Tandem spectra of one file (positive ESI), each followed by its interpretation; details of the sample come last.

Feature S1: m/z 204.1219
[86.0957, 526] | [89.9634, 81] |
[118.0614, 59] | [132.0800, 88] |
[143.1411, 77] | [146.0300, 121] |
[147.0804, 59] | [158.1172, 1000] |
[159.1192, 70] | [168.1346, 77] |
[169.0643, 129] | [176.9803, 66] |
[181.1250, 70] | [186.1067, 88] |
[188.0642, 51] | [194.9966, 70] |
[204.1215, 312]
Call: The ion is C9H18NO4+. A better scan would help confirm this. (p = 0.90). RT = 2.1 min.
Assigned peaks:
- 86.0957: C5H12N+
- 132.0800: C9H10N+
- 158.1172: C8H16NO2+
- 204.1215: C9H18NO4+ precursor

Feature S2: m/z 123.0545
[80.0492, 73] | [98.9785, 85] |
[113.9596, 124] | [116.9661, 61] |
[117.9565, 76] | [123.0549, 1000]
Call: Ion formula probably C6H7N2O+. A better scan would help confirm this. RT = 2.1 min

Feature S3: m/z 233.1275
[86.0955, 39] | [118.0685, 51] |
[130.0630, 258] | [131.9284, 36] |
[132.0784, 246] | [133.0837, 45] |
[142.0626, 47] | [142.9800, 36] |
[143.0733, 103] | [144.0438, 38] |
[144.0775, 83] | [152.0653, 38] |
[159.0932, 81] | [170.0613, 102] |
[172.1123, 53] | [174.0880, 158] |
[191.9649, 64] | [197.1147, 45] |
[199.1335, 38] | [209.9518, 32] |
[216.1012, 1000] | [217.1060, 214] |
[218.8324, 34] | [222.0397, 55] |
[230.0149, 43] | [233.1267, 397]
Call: [M+H]+ of C13H16N2O2; a weak lead is Tryptophan ethyl ester, CCOC(=O)C(N)Cc1c[nH]c2ccccc12 or something close to it. A better scan would help confirm this. (p = 0.52). RT = 2.1 min.
Structure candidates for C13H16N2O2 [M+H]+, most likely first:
- Tryptophan ethyl ester, CCOC(=O)C(N)Cc1c[nH]c2ccccc12 (0.12)
- ethyl 2-amino-3-(1H-indol-4-yl)propanoate, CCOC(=O)C(N)Cc1cccc2[nH]ccc12 (0.04)
- none of these (0.84)
Assigned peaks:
- 143.0733: C10H9N+•
- 172.1123: C12H14N+
- 216.1012: C13H14NO2+
- 233.1267: C13H17N2O2+ precursor

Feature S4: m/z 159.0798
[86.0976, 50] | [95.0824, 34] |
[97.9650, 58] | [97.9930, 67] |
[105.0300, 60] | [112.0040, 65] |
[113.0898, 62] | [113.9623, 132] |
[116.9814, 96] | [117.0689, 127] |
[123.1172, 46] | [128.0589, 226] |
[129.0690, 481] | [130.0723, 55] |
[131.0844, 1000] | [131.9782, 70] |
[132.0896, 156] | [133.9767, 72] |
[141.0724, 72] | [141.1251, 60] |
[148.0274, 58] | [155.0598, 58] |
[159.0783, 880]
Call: The ion is C11H11O+. A better scan would help confirm this. (p = 0.97). RT = 2.2 min.
Assigned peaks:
- 117.0689: C9H9+
- 129.0690: C10H9+
- 131.0844: C10H11+
- 159.0783: C11H11O+ precursor

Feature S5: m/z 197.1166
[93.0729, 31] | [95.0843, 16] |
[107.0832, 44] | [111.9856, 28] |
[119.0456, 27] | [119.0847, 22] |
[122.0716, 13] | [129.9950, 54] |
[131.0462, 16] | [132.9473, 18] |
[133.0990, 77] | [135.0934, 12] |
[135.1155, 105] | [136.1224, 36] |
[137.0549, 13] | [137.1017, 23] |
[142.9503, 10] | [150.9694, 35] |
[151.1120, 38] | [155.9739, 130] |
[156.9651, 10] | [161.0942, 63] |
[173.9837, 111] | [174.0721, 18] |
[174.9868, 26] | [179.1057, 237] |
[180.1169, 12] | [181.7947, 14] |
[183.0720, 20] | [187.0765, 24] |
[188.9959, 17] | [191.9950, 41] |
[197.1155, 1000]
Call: The ion is C11H17O3+. A better scan would help confirm this. RT = 2.2 min

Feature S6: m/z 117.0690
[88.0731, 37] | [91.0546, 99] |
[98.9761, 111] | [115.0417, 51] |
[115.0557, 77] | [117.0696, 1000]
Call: Ion formula probably C9H9+. A better scan would help confirm this. RT = 2.2 min

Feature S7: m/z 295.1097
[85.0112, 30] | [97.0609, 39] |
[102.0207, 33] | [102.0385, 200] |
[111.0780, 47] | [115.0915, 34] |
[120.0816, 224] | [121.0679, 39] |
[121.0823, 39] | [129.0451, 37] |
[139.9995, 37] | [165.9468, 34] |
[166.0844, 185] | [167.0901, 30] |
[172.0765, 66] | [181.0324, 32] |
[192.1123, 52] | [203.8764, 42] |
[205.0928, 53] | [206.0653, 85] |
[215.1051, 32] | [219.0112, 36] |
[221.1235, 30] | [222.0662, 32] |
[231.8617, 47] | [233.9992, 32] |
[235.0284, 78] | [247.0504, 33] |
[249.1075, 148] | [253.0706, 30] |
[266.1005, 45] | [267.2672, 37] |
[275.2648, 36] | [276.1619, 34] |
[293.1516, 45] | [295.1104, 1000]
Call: Ion formula probably C14H19N2O3S+. A better scan would help confirm this. RT = 2.4 min

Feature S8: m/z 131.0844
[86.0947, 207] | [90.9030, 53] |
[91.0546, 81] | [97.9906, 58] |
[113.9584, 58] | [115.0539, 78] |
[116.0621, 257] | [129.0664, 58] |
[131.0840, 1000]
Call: By mass alone: 115.0539 C9H7+, 91.0546 C7H7+. Possible markers: 91.0546 (benzyl or tropylium). RT = 2.4 min

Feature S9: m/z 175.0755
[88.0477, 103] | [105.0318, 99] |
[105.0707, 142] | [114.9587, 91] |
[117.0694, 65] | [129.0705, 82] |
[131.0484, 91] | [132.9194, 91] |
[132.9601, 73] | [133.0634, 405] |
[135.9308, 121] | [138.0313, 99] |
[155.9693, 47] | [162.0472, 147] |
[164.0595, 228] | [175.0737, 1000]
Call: Ion formula probably C11H11O2+. RT = 2.4 min

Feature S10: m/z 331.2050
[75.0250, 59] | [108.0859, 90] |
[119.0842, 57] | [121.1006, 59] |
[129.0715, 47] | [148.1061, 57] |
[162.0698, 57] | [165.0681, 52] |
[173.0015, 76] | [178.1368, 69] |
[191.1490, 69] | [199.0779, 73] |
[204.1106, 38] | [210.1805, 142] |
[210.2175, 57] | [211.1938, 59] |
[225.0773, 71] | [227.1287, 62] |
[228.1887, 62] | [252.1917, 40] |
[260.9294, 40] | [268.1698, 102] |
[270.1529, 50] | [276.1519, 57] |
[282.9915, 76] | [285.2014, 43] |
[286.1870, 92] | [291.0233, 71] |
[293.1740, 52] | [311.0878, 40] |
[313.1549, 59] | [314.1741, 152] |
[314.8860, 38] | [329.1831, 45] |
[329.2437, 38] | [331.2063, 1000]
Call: By mass alone: 121.1006 C9H13+, 119.0842 C9H11+. RT = 2.4 min

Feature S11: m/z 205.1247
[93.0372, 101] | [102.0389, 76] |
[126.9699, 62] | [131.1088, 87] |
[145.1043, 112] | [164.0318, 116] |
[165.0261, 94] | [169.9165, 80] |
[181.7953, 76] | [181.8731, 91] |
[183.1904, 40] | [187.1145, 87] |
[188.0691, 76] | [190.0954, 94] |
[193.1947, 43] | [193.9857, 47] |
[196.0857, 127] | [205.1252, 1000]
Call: Ion formula probably C10H21O2S+. A better scan would help confirm this. RT = 2.5 min

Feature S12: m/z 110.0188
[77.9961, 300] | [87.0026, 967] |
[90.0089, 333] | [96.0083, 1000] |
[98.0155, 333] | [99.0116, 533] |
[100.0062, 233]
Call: Probably not a sample metabolite as such: magnesium adduct ion, MgC2H7O2Na+. (p = 0.81). RT = 2.6 min

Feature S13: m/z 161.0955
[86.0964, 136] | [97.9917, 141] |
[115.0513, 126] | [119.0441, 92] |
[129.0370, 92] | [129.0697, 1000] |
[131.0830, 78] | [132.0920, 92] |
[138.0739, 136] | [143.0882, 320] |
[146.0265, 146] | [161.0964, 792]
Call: Precursor loses CH4O to 129.0697. By mass alone: 129.0697 C10H9+, 86.0964 C5H12N+. RT = 2.6 min

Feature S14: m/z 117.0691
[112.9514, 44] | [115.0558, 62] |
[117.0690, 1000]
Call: The ion is C9H9+. A better scan would help confirm this. RT = 2.7 min

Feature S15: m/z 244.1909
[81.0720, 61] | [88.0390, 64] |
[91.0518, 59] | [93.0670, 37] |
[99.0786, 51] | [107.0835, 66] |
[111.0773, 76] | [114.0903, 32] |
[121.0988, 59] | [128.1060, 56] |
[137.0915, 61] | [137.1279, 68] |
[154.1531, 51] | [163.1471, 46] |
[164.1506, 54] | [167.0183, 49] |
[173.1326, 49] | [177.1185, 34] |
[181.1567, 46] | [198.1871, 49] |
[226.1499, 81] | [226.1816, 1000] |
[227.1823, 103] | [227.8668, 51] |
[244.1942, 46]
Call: The ion is C13H26NO3+. RT = 2.7 min

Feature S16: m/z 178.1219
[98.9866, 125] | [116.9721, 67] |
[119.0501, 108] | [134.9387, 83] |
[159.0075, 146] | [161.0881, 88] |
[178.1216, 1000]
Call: Ion formula probably C11H16NO+. A better scan would help confirm this. RT = 2.7 min

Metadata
Organism or sample type: Mus musculus
Mass spectrometer: maXis
Project: CalTech murine model autism study
